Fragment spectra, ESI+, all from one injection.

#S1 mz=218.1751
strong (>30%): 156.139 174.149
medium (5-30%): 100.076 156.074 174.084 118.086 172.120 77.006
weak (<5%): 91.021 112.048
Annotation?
C11H24NO3+; most likely C11H23NO3 as [M+H]+. No structure assigned. tR 8.7 min.

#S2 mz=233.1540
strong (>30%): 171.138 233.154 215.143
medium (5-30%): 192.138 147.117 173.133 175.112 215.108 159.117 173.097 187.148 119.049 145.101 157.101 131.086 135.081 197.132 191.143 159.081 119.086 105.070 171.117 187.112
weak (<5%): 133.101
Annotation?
The ion is C15H21O2+. tR 8.7 min.

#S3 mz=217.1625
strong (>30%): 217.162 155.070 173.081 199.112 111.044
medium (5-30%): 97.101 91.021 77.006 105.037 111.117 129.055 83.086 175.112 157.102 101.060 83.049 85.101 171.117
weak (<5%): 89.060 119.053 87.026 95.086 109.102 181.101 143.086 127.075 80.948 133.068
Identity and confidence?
Tentative composition C12H25OS+. This spectrum alone may not be enough to confirm it. tR 8.8 min.

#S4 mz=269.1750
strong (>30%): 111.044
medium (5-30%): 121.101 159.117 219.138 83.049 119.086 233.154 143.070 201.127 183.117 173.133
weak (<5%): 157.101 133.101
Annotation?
C15H25O4+; most likely C15H24O4 as [M+H]+. No structure assigned. tR 8.8 min.

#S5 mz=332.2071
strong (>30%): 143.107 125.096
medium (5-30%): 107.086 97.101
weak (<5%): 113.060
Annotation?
Tentative composition C16H30NO6+. tR 8.8 min.

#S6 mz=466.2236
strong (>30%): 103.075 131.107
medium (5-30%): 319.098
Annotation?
Formula candidates: C22H37NNaO6S+ (100% of fragment height). Low-mass fragments fit 131.107 C7H15O2+, 103.075 C5H11O2+. tR 8.8 min.

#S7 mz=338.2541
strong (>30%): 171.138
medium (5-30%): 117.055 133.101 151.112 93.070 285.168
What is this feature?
C16H36NO6+; most likely C16H32O6 as [M+NH4]+. No structure assigned. A better scan would help confirm this. tR 8.9 min.

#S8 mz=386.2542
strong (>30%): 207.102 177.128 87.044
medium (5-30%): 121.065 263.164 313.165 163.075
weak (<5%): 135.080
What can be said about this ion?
[M+NH4]+ of C20H32O6, probably Cc1cc(CCC(=O)OCCOCCOCCO)cc(C(C)(C)C)c1O. Likely class: Benzene and substituted derivatives. tR 8.9 min.
Candidates for C20H32O6 [M+NH4]+, with the chance of each: Cc1cc(CCC(=O)OCCOCCOCCO)cc(C(C)(C)C)c1O, p=80%; other, p=20%

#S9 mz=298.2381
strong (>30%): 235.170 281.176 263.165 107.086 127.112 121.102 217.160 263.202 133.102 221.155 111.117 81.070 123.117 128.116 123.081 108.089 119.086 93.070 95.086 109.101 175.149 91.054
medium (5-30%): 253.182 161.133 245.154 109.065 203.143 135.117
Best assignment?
Tentative composition C17H32NO3+. tR 9.0 min.

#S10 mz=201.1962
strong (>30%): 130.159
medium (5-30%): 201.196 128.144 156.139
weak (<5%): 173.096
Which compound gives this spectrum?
C11H25N2O+; most likely C11H24N2O as [M+H]+. No structure assigned. tR 9.0 min.

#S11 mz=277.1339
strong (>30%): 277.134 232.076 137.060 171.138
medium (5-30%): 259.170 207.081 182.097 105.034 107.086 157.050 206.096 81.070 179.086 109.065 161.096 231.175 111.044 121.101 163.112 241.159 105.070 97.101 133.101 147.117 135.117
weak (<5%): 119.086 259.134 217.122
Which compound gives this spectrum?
Mass differences fit C2H7N to 232.076. Low-mass fragments fit 163.112 C11H15O+, 133.101 C10H13+, 121.101 C9H13+, 109.065 C7H9O+, 107.086 C8H11+, 105.070 C8H9+, 97.101 C7H13+, 81.070 C6H9+. tR 9.0 min.

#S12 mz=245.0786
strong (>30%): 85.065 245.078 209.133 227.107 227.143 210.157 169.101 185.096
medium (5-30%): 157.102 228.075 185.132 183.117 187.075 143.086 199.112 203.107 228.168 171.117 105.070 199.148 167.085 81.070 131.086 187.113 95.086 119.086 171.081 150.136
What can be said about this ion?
Tentative composition C12H14NaO4+. A better scan would help confirm this. tR 9.1 min.

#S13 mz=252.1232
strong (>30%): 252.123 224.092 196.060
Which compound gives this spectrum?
[M+H]+ of C13H17NO4, probably CCOC(=O)c1cc(C(=O)OCC)c(C)nc1C. Likely class: Pyridines and derivatives. tR 9.1 min.
Candidates for C13H17NO4 [M+H]+, with the chance of each: CCOC(=O)c1cc(C(=O)OCC)c(C)nc1C, p=73%; diethyl 2-ethylpyridine-3,5-dicarboxylate, CCOC(=O)c1cnc(CC)c(C(=O)OCC)c1, p=8%; other, p=19%

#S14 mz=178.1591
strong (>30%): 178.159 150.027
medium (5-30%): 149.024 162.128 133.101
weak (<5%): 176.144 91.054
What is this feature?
The ion is C12H20N+. tR 9.1 min.

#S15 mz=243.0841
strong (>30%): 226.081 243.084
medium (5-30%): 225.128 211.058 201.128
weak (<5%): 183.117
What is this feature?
C15H15OS+; most likely C15H14OS as [M+H]+. No structure assigned. tR 9.3 min.
Candidates for C15H14OS [M+H]+, with the chance of each: 9,9-dimethylthioxanthene 10-oxide, CC1(C)c2ccccc2S(=O)c2ccccc21, p=10%; 2,7-dimethyl-9H-thioxanthene 10-oxide, Cc1ccc2c(c1)Cc1cc(C)ccc1S2=O, p=7%; 2-ethyl-8-methyldibenzothiophene 5-oxide, CCc1ccc2c(c1)-c1cc(C)ccc1S2=O, p=4%; 1,2-dimethyl-9H-thioxanthene 10-oxide, Cc1ccc2c(c1C)Cc1ccccc1S2=O, p=4%; other, p=75%

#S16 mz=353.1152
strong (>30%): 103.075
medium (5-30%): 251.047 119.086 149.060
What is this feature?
Tentative composition C17H22O6P+. Likely class: Organic phosphoric acids and derivatives. A better scan would help confirm this. tR 9.3 min.
Candidates for C17H21O6P [M+H]+, with the chance of each: COCCOCCOP(=O)(Oc1ccccc1)Oc1ccccc1 (in silico), p=12%; other, p=88%

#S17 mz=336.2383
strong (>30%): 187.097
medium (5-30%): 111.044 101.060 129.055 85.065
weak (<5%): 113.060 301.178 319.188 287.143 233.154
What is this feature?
C16H34NO6+; most likely C16H30O6 as [M+NH4]+. No structure assigned. Some main peaks are unassigned, so the spectrum may be mixed. tR 9.3 min.

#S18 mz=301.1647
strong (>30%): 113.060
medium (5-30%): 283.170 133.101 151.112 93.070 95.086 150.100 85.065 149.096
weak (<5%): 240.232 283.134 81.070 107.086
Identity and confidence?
Tentative composition C15H25O6+. A better scan would help confirm this. tR 9.3 min.
Candidates for C15H24O6 [M+H]+, with the chance of each: CCC(=O)OC1CC2CC(OC(=O)CO)C1(C)OC2(C)C, p=7%; CC(=O)COC1CC2CC(OCC(=O)O)C1(C)OC2(C)C, p=3%; other, p=90%

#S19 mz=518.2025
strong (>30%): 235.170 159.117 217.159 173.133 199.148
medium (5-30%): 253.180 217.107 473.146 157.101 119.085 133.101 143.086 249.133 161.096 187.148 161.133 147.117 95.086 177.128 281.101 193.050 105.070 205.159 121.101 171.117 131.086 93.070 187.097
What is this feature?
Formula candidates: C26H32NO10+ (97% of fragment height). Mass differences fit C2H7N to 473.146. Low-mass fragments fit 173.133 C13H17+, 161.133 C12H17+, 159.117 C12H15+, 157.101 C12H13+, 147.117 C11H15+, 143.086 C11H11+, 133.101 C10H13+, 119.085 C9H11+. tR 9.3 min.

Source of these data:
Source given for the study: environmental samples
MS platform: Q Exactive
Material: reef water dissolved organic matter
Setting: coral reef
Title: Moorea2021 Diel PearlJam Recharge
